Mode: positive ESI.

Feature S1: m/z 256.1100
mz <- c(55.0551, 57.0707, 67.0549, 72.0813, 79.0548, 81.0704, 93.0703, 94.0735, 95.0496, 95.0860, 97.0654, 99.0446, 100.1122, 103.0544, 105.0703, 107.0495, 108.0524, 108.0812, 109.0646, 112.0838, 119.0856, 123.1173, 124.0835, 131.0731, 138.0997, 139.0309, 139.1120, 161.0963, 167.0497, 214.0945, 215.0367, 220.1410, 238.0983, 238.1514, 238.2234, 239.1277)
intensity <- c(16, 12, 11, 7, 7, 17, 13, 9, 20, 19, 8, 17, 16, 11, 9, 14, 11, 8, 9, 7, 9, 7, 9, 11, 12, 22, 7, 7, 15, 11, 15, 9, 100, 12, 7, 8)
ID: Mass differences fit H2O to 238.0983. [M+H]+ of C13H18ClNO2; a weak lead is hydroxybupropion, CC(NC(C)(C)CO)C(=O)c1cccc(Cl)c1 or something close to it. Confidence 0.53. RT = 3.0 min.
Candidates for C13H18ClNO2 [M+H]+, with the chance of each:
Radafaxine, CC1NC(C)(C)COC1(O)c1cccc(Cl)c1 8%
hydroxybupropion, CC(NC(C)(C)CO)C(=O)c1cccc(Cl)c1 6%
none of these 86%

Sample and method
Source given for the study: chemicals
Acquired on: Q Exactive Plus
Study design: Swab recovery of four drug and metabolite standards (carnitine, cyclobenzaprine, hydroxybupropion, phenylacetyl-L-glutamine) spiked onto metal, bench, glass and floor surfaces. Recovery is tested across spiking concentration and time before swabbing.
Dose: 0.005 uM
Setting: Metal surface
Time: 40320 min
Material: hydroxybupropion
Project: Swabbing Project Massive Documents data
Repository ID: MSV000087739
